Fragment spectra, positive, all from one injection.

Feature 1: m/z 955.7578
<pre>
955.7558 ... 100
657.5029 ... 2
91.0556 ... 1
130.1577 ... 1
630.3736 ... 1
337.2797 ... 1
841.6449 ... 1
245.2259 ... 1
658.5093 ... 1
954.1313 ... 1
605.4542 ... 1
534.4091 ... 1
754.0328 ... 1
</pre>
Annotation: Ion formula probably C57H104NaO9+. Retention 12.6 min.

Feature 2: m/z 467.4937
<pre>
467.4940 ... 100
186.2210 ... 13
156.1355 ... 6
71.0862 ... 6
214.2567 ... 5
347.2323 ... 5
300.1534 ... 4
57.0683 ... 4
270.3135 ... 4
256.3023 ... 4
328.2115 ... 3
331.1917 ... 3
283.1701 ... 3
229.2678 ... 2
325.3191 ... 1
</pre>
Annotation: Ion formula probably C30H63N2O+. Retention 12.5 min.

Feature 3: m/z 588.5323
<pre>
588.5341 ... 100 "C36H71NNaO3+ precursor"
57.0700 ... 21 "C4H9+"
58.0734 ... 21
264.2686 ... 18 "C18H34N+"
109.0990 ... 12
307.1301 ... 10
96.0893 ... 9
138.0565 ... 8
194.0790 ... 6 "C8H13NNaO3+"
86.0605 ... 5 "C4H8NO+"
</pre>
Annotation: A weak lead: Cer 36:1;O2, C36H71NO3, [M+Na]+. This ion alone may not settle the call. Retention 12.5 min.

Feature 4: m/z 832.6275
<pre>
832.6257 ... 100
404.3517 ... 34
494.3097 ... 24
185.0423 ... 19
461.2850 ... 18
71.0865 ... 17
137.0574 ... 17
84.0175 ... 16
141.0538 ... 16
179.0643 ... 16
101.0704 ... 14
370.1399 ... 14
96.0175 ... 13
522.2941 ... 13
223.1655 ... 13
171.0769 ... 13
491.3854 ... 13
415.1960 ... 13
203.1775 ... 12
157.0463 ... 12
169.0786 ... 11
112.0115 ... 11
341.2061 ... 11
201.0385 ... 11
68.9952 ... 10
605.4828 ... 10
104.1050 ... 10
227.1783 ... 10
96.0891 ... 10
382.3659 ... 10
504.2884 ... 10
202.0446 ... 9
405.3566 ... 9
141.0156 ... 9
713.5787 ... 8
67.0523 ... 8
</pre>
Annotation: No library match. No confident formula. Small ions: 101.0704 C4H9N2O+. Retention 12.4 min.

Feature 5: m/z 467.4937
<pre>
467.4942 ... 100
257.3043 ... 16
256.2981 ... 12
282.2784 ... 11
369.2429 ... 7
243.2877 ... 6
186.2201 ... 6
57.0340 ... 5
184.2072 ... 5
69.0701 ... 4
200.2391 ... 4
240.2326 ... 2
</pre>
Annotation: Ion formula C30H63N2O+; adduct and structure open. A better scan would help confirm this. Retention 12.5 min.

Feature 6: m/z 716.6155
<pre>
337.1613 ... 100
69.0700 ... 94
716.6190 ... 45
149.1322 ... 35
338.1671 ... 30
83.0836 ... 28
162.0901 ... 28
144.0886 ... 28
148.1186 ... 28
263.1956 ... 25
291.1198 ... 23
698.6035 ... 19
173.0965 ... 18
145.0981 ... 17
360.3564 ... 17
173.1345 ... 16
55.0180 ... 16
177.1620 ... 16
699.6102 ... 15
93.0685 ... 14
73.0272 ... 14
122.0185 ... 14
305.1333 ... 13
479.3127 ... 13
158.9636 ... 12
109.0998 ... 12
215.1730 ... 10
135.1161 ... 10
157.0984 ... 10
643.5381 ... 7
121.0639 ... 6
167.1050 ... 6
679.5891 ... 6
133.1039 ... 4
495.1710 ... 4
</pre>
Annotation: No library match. No confident formula. Precursor loses H2O to 698.6035. Small ions: 149.1322 C11H17+, 135.1161 C10H15+, 69.0700 C5H9+, 55.0180 C3H3O+. Retention 12.5 min.

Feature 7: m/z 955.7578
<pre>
657.5076 ... 100
658.5099 ... 54 "C39H71NaO6+•"
955.7532 ... 35 "C57H104NaO9+ precursor"
321.2386 ... 25 "C18H34NaO3+"
69.0700 ... 16 "C5H9+"
97.1006 ... 15 "C7H13+"
81.0688 ... 11 "C6H9+"
121.1007 ... 10 "C9H13+"
83.0855 ... 9 "C6H11+"
322.2418 ... 9
95.0846 ... 6 "C7H11+"
659.5125 ... 6
337.2708 ... 6 "C19H38NaO3+"
91.0549 ... 5 "C7H7+"
660.5165 ... 5
57.0712 ... 5
85.0620 ... 5
71.0859 ... 4 "C5H11+"
720.5181 ... 4
543.3991 ... 3
177.1633 ... 3
147.0891 ... 3
544.4125 ... 3
</pre>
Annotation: Ion formula probably C57H104NaO9+. Retention 12.6 min.

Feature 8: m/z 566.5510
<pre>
548.5394 ... 100 "C36H70NO2+ (H2O lost)"
566.5516 ... 62 "C36H72NO3+ precursor"
549.5431 ... 44
310.3120 ... 15
60.0439 ... 13 "C2H6NO+"
550.5488 ... 13
328.3201 ... 12 "C20H42NO2+"
69.0691 ... 9 "C5H9+"
256.2642 ... 8 "C16H34NO+"
324.3257 ... 8 "C21H42NO+"
107.0847 ... 8 "C8H11+"
292.3005 ... 8 "C20H38N+"
83.0863 ... 6 "C6H11+"
121.0998 ... 6
275.2721 ... 5 "C20H35+"
57.0704 ... 5 "C4H9+"
551.5516 ... 5
85.1002 ... 5 "C6H13+"
311.3136 ... 4
311.2919 ... 4
111.1164 ... 4
276.2767 ... 4
127.1470 ... 4
325.3259 ... 4
293.3024 ... 4
329.3224 ... 3
95.0857 ... 3
</pre>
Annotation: C36H72NO3+; most likely C36H71NO3 as [M+H]+. No structure assigned. Class: Sphingolipids. Retention 12.4 min.

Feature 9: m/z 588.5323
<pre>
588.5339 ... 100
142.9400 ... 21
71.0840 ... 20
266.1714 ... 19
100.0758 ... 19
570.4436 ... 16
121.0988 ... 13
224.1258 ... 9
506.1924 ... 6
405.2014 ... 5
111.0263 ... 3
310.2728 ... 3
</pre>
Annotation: Ion formula C36H71NNaO3+; adduct and structure open. This ion alone may not settle the call. Retention 12.4 min.

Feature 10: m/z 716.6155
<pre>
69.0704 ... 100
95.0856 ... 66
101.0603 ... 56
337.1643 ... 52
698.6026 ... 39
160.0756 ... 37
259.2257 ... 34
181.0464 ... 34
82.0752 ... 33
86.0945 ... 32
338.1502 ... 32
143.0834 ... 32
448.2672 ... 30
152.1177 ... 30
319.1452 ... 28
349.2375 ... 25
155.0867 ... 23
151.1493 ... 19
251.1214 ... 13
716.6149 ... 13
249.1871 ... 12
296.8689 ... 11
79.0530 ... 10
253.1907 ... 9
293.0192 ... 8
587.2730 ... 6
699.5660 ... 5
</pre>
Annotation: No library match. Formula candidates: C43H83NNaO5+ 0.10. Precursor loses H2O to 698.6026. Small ions: 152.1177 C8H14N3+, 101.0603 C5H9O2+, 95.0856 C7H11+, 69.0704 C5H9+. Retention 12.5 min.

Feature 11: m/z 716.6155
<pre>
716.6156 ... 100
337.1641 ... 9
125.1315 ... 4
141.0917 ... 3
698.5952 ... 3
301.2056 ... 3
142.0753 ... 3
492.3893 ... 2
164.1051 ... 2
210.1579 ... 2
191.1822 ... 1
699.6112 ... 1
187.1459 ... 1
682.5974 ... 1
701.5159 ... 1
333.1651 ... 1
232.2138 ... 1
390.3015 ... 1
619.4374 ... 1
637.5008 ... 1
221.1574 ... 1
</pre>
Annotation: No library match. No confident formula. Small ions: 141.0917 C8H13O2+, 125.1315 C9H17+. Retention 12.4 min.

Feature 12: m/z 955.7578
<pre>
955.7568 ... 100 "C57H104NaO9+ precursor"
657.5080 ... 2
125.1321 ... 1 "C9H17+"
197.0773 ... 1 "C8H14NaO4+"
629.2241 ... 1
321.2398 ... 1 "C18H34NaO3+"
789.5889 ... 1
358.0891 ... 1
414.1827 ... 1
911.7542 ... 1
</pre>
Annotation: Ion formula probably C57H104NaO9+. Retention 12.5 min.

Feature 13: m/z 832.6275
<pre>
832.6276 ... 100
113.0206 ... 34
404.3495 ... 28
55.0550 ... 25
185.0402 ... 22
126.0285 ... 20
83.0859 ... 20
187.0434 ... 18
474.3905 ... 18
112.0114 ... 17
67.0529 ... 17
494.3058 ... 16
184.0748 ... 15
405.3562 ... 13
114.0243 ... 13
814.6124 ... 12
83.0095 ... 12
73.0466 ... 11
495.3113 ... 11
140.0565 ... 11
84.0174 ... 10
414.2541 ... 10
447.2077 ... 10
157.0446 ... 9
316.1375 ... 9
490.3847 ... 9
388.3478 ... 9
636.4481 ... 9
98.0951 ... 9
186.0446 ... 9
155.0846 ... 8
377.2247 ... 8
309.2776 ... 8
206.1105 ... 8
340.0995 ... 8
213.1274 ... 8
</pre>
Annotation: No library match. No confident formula. Precursor loses H2O to 814.6124. Small ions: 155.0846 C12H11+, 83.0859 C6H11+, 55.0550 C4H7+. Retention 12.5 min.

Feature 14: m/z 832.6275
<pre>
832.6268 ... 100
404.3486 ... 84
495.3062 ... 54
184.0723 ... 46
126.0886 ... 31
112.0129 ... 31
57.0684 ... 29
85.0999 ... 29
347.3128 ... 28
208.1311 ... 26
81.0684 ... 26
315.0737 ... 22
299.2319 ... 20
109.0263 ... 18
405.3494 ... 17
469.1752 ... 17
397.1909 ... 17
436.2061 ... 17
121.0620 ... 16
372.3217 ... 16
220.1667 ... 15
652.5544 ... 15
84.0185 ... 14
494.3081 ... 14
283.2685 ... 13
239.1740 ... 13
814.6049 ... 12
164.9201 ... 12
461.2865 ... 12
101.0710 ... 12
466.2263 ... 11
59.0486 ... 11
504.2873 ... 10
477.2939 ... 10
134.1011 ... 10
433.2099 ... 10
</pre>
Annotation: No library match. No confident formula. Small ions: 101.0710 C4H9N2O+, 59.0486 C3H7O+. Retention 12.5 min.

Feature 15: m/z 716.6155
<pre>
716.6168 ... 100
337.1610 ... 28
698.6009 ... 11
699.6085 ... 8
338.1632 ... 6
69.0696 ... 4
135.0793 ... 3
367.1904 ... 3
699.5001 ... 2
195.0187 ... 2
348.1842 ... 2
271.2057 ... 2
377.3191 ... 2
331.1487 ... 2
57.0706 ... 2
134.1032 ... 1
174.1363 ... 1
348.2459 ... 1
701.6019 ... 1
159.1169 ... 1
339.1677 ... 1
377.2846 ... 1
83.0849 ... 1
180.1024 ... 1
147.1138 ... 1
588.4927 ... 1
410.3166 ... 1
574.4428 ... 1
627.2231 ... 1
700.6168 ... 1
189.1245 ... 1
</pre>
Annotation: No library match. No confident formula. Precursor loses H2O to 698.6009. Small ions: 69.0696 C5H9+, 57.0706 C4H9+. Retention 12.5 min.

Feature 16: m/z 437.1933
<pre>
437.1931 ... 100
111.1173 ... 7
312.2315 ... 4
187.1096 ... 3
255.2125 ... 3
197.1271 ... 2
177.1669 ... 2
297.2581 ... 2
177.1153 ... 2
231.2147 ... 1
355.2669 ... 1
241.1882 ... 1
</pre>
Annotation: Ion formula probably C24H30NaO6+. A better scan would help confirm this. Retention 12.5 min.

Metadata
Organism or sample type: Tunicata
Instrument: 6545 Q-TOF LC/MS
Preparation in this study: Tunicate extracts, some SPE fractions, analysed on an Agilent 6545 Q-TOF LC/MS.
Method: Agilent 6545 Q-TOF LC/MS
Material: tunicate
Title: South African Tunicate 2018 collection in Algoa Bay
